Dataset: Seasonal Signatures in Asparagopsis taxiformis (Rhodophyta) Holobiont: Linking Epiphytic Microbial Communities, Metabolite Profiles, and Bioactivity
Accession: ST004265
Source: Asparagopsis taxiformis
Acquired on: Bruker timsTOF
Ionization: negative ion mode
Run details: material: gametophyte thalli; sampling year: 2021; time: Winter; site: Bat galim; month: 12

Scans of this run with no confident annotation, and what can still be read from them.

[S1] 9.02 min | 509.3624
126.9054 (66), 255.2331 (999, C16H31O2-)
Result: Best ion formula, uncertain: C27H54ClO6-. This ion alone may not settle the call.

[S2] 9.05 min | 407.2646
255.2284 (44), 389.2545 (999, C20H37O7- loss of H2O), 390.2576 (176), 391.2561 (58), 407.2681 (261, C20H39O8- precursor)
Result: Ion formula C20H39O8-; adduct and structure open. A better scan would help confirm this.

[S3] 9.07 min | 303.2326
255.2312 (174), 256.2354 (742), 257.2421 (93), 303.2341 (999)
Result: Best ion formula, uncertain: C20H31O2-. A better scan would help confirm this.

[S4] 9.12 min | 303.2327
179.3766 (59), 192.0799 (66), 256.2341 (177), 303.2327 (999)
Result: Best ion formula, uncertain: C20H31O2-. A better scan would help confirm this.

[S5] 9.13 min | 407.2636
389.2543 (999, C20H37O7- loss of H2O), 390.2580 (271), 407.2658 (204, C20H39O8- precursor)
Result: Ion formula C20H39O8-; adduct and structure open. A better scan would help confirm this.

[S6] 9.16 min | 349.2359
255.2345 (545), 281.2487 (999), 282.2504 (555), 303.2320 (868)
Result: Ion formula C19H34NaO4-; adduct and structure open. This ion alone may not settle the call.

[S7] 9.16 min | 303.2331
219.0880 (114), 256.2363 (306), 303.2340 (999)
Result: Best ion formula, uncertain: C20H31O2-.

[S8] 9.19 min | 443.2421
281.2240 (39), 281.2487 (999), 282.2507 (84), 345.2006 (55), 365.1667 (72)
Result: Best ion formula, uncertain: C26H35O6-. A better scan would help confirm this.
